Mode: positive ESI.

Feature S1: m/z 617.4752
91.8877 22
95.0855 30
105.0701 24
121.1015 25
319.2243 999 C18H32NaO3+
320.2277 157
321.2401 563 C18H34NaO3+
322.2430 66
511.7830 20
617.4739 31 precursor
ID: Ion C36H66NaO6+, likely [M+Na]+ of C36H66O6; structure open. Elutes at 427 s.

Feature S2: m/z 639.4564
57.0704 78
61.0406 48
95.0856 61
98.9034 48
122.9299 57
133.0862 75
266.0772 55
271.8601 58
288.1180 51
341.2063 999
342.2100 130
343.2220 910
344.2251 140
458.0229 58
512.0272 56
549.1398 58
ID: By mass alone: 133.0862 C6H13O3+, 95.0856 C7H11+. Elutes at 427 s.

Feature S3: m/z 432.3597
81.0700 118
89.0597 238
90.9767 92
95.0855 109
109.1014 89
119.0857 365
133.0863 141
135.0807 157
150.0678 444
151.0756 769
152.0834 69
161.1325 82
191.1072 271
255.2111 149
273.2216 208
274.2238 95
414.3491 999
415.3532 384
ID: Mass differences fit H2O to 414.3491. By mass alone: 161.1325 C12H17+, 151.0756 C9H11O2+, 135.0807 C9H11O+, 133.0863 C6H13O3+, 119.0857 C9H11+, 109.1014 C8H13+, 95.0855 C7H11+, 89.0597 C4H9O2+, 81.0700 C6H9+. Elutes at 428 s.

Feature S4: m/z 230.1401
107.0605 27 C6H7N2+ loss of C6H9N3
109.0762 23 C6H9N2+ loss of C6H7N3
121.1015 32 C9H13+ loss of C3H3N5
124.0874 27 C6H10N3+ loss of C6H6N2
137.0964 29
148.0871 140 C8H10N3+ loss of C4H6N2
149.0710 28
149.0823 40 C7H9N4+ loss of C5H7N
172.0871 25 C10H10N3+ loss of C2H6N2
176.1518 31
184.8894 88
188.0933 40 C9H10N5+ loss of C3H6
188.1061 64 C10H12N4+•
189.1145 92 C10H13N4+ loss of C2H3N
190.0977 31
195.1389 29
203.0863 25
230.1401 999 precursor
ID: Best ion formula, uncertain: C12H16N5+. A better scan would help confirm this. Elutes at 428 s.

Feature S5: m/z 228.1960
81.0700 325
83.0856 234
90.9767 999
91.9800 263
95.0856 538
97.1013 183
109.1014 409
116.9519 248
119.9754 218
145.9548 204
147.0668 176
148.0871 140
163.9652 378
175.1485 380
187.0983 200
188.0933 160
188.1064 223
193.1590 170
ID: Best ion formula, uncertain: C13H26NO2+. This spectrum alone may not be enough to confirm it. Elutes at 430 s.

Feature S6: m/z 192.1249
59.0608 208 C2H7N2+ loss of C7H7N3
68.0498 193 C4H6N+ loss of C5H8N4
97.0763 175 C5H9N2+ loss of C4H5N3
108.0557 220 C5H6N3+ loss of C4H8N2
109.0761 385 C6H9N2+ loss of C3H5N3
110.0715 516 C5H8N3+ loss of C4H6N2
111.0793 202
111.0918 392 C6H11N2+ loss of C3H3N3
112.0871 349 C5H10N3+ loss of C4H4N2
122.0715 207 C6H8N3+ loss of C3H6N2
124.0873 255 C6H10N3+ loss of C3H4N2
134.0715 262 C7H8N3+ loss of C2H6N2
136.0873 303 C7H10N3+ loss of C2H4N2
149.0824 720 C7H9N4+ loss of C2H5N
150.1028 391 C8H12N3+ loss of CH2N2
151.0981 914 C7H11N4+ loss of C2H3N
175.0981 277 C9H11N4+ loss of NH3
192.1248 999 precursor
ID: Best ion formula, uncertain: C9H14N5+. Elutes at 430 s.

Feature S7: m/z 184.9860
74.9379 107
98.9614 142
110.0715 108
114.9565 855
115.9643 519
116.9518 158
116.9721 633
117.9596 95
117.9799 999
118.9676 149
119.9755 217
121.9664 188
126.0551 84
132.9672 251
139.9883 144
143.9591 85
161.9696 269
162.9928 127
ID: Likely inorganic or metal-containing ion. A better scan would help confirm this. Elutes at 431 s.

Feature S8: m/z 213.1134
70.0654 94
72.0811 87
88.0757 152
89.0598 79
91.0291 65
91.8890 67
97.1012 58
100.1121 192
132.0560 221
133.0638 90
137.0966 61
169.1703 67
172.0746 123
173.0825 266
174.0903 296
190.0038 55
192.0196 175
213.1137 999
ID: Best ion formula, uncertain: C12H13N4+. A better scan would help confirm this. Elutes at 432 s.

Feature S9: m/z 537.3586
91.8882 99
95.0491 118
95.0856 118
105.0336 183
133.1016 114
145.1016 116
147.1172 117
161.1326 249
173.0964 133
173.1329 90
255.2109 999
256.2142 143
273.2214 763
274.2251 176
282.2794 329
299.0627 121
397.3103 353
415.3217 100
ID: By mass alone: 173.1329 C13H17+, 161.1326 C12H17+, 147.1172 C11H15+, 145.1016 C11H13+, 133.1016 C10H13+, 95.0856 C7H11+, 95.0491 C6H7O+. Elutes at 432 s.

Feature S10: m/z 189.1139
66.0342 189 C4H4N+ loss of C6H9N3
67.0294 380 C3H3N2+ loss of C7H10N2
80.0497 159 C5H6N+ loss of C5H7N3
106.9047 145
107.0605 665 C6H7N2+ loss of C4H6N2
108.0557 168 C5H6N3+ loss of C5H7N
108.9044 131
122.0714 184 C6H8N3+ loss of C4H5N
124.0872 145 C6H10N3+ loss of C4H3N
147.0668 136 C7H7N4+ loss of C3H6
148.0872 999 C8H10N3+ loss of C2H3N
148.9963 195
149.0824 985 C7H9N4+ loss of C3H4
150.0903 163 C7H10N4+•
163.0978 108 C8H11N4+ loss of C2H2
167.0067 228
173.0825 173 C9H9N4+ loss of CH4
189.1140 571 precursor
ID: Best ion formula, uncertain: C10H13N4+. Elutes at 433 s.

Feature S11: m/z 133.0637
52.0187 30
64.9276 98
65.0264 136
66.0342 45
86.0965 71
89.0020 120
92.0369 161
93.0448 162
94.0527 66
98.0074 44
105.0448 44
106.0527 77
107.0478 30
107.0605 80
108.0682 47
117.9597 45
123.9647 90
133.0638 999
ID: Mass differences fit HCN to 106.0527. By mass alone: 105.0448 C6H5N2+, 93.0448 C5H5N2+, 86.0965 C5H12N+, 66.0342 C4H4N+. Elutes at 433 s.

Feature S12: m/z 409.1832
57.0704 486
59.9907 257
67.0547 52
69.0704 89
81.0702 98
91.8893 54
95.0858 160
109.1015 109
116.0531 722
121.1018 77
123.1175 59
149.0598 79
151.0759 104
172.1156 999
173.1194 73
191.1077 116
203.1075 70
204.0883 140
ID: Best ion formula, uncertain: C16H34KO9+. This ion alone may not settle the call. Much of the strong signal is not assigned to this ion. Elutes at 435 s.

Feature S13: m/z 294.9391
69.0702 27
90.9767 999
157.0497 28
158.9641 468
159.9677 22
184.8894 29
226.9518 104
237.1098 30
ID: Likely inorganic or metal-containing ion. Elutes at 438 s.

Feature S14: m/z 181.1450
70.0655 528 C4H8N+ loss of C5H9N3
97.0761 757 C5H9N2+ loss of C4H8N2
99.0555 289
110.0714 377 C5H8N3+ loss of C4H9N
111.0918 386 C6H11N2+ loss of C3H6N2
112.0870 562 C5H10N3+ loss of C4H7N
113.9639 999
116.9721 425
122.0716 405 C6H8N3+ loss of C3H9N
123.0807 628
123.0920 586 C7H11N2+ loss of C2H6N2
136.0873 385 C7H10N3+ loss of C2H7N
138.1029 717 C7H12N3+ loss of C2H5N
139.0983 879 C6H11N4+ loss of C3H6
139.9882 475
140.1187 295 C7H14N3+ loss of C2H3N
164.1190 289 C9H14N3+ loss of NH3
181.1451 534 precursor
ID: Best ion formula, uncertain: C9H17N4+. This spectrum alone may not be enough to confirm it. Elutes at 439 s.

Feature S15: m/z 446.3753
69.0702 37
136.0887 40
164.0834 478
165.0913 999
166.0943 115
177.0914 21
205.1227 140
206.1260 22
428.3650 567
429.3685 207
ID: Mass differences fit H2O to 428.3650. By mass alone: 165.0913 C10H13O2+. Candidate ion formulas, none certain: C27H48N3O2+ 0.47. Elutes at 439 s.

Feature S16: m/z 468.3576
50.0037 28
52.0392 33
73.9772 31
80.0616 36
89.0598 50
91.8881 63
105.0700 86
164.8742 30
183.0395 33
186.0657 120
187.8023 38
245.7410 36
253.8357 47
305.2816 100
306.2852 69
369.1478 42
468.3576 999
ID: By mass alone: 105.0700 C8H9+, 89.0598 C4H9O2+. Elutes at 439 s.

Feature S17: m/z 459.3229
69.0703 149 C5H9+
81.0701 169 C6H9+
83.0858 198 C6H11+
89.0599 165
91.8872 155
91.8897 144
95.0857 304 C7H11+
107.0858 192 C8H11+
109.1016 275 C8H13+
119.0860 208 C9H11+
121.1016 140 C9H13+
133.0864 131
133.1014 90 C10H13+
135.1172 121 C10H15+
149.1330 90 C11H17+
175.1482 105 C13H19+
397.3461 91
459.3240 999 precursor
ID: Ion C30H44NaO2+, likely [M+Na]+ of C30H44O2; structure open. This ion alone may not settle the call. Elutes at 439 s.

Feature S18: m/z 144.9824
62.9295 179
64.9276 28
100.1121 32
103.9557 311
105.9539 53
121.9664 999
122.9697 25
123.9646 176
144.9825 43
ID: Likely inorganic or metal-containing ion. Elutes at 440 s.

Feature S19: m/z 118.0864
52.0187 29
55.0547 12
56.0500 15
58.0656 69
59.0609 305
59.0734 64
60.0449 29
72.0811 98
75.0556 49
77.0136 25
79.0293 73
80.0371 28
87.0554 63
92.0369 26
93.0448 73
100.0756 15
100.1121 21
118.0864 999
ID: Ion formula C5H12NO2+; adduct and structure open. Elutes at 440 s.

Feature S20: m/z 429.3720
57.0704 60 C4H9+
69.0703 61 C5H9+
81.0701 37
83.0857 43 C6H11+
90.9767 273
95.0857 34
101.9431 23
137.0969 25
158.9641 217
164.0832 30
165.0913 999 C10H13O2+
166.0945 118
205.1225 56 C13H17O2+
226.9520 164
271.0298 24
363.2371 26
429.3678 42
ID: Ion C29H49O2+, likely [M+H]+ of C29H48O2; structure open. Likely class: Prenol lipids. Elutes at 441 s.
Possible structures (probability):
  Cc1c(C)c2c(c(C)c1O)CCC(C)(C=CCC(C)CCCC(C)CCCC(C)C)O2 as [M+H]+: 0.13
  Cc1c(C)c2c(c(C)c1O)CCC(C)(CCCC(C)CCCC(C)CCCC(C)(C)O)O2 as [M+H-H2O]+: 0.07
  13-hydroxy-alpha-tocopherol, Cc1c(C)c2c(c(C)c1O)CCC(C)(CCCC(C)CCCC(C)CCCC(C)CO)O2 as [M+H-H2O]+: 0.04
  something else: 0.76

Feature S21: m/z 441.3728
69.0701 61 C5H9+
81.0701 144 C6H9+
83.0855 48 C6H11+
95.0857 140 C7H11+
107.0857 66 C8H11+
109.1015 91 C8H13+
119.0857 47 C9H11+
121.1012 100 C9H13+
123.1170 68 C9H15+
135.1172 69 C10H15+
137.1328 55 C10H17+
149.0966 62 C10H13O+
149.1326 61 C11H17+
165.0912 195 C10H13O2+
189.1643 57 C14H21+
233.1905 43 C16H25O+
287.2371 54 C20H31O+ loss of C10H18O
441.3730 999 precursor
ID: Likely 11-oxo-alpha-amyrin, CC1CCC2(C)CCC3(C)C(=CC(=O)C4C5(C)CCC(O)C(C)(C)C5CCC43C)C2C1C or a close isomer (C30H48O2, [M+H]+). Likely class: Prenol lipids. Elutes at 441 s.
Possible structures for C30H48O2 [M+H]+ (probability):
  11-oxo-beta-amyrin, CC1(C)CCC2(C)CCC3(C)C(=CC(=O)C4C5(C)CCC(O)C(C)(C)C5CCC43C)C2C1: 0.28
  11-oxo-alpha-amyrin, CC1CCC2(C)CCC3(C)C(=CC(=O)C4C5(C)CCC(O)C(C)(C)C5CCC43C)C2C1C: 0.17
  something else: 0.55

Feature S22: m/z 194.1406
70.0655 403 C4H8N+ loss of C5H8N4
83.0605 268 C4H7N2+ loss of C5H9N3
85.0761 297 C4H9N2+ loss of C5H7N3
89.0598 900
109.0762 358 C6H9N2+ loss of C3H7N3
110.0714 539 C5H8N3+ loss of C4H8N2
111.0919 750 C6H11N2+ loss of C3H5N3
112.0871 936 C5H10N3+ loss of C4H6N2
114.1029 308 C5H12N3+ loss of C4H4N2
133.0863 307
136.0873 843 C7H10N3+ loss of C2H6N2
138.1029 333 C7H12N3+ loss of C2H4N2
150.1029 282 C8H12N3+ loss of CH4N2
151.0980 537 C7H11N4+ loss of C2H5N
152.1184 359 C8H14N3+ loss of CH2N2
153.1137 600 C7H13N4+ loss of C2H3N
177.1138 302
194.1405 999 precursor
ID: Best ion formula, uncertain: C9H16N5+. A better scan would help confirm this. Elutes at 442 s.

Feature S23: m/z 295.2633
55.0547 387 C4H7+
57.0704 384 C4H9+
67.0546 532 C5H7+
69.0702 915 C5H9+
81.0701 999 C6H9+
83.0857 758 C6H11+
90.9767 326
95.0856 836 C7H11+
97.1013 802 C7H13+ loss of C12H22O2
109.1014 632 C8H13+ loss of C11H22O2
111.1170 317 C8H15+ loss of C11H20O2
119.0858 355 C9H11+ loss of C10H24O2
121.1014 436 C9H13+ loss of C10H22O2
133.1015 454 C10H13+ loss of C9H22O2
147.1171 376 C11H15+ loss of C8H20O2
149.1327 338 C11H17+ loss of C8H18O2
245.2265 934 C18H29+ loss of CH6O2
263.2370 656 C18H31O+ loss of CH4O
ID: A weak lead: FA 18:1;O methyl ester, C19H36O3, [M+H-H2O]+. Elutes at 443 s.

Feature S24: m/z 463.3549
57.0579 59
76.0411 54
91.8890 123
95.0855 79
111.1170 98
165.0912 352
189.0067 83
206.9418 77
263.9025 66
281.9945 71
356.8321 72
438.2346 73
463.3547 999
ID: Ion formula C30H48NaO2+; adduct and structure open. This ion alone may not settle the call. Elutes at 444 s.

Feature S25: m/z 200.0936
66.0342 290 C4H4N+ loss of C6H6N4
79.0294 89 C4H3N2+ loss of C6H7N3
90.9767 132
93.0448 96 C5H5N2+ loss of C5H5N3
109.0399 161
118.0401 492 C6H4N3+ loss of C4H6N2
120.0558 285 C6H6N3+ loss of C4H4N2
128.1437 642
132.0560 121 C7H6N3+ loss of C3H4N2
133.0638 133 C7H7N3+•
136.0509 314
159.0666 672 C8H7N4+ loss of C2H3N
160.0746 661 C8H8N4+•
161.0823 999 C8H9N4+ loss of C2HN
170.1779 109
173.0825 101 C9H9N4+ loss of HCN
179.0931 160
200.0937 603 precursor
ID: Best ion formula, uncertain: C10H10N5+. A better scan would help confirm this. Elutes at 446 s.

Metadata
Sample origin: Homo sapiens
Acquired on: Q Exactive
Study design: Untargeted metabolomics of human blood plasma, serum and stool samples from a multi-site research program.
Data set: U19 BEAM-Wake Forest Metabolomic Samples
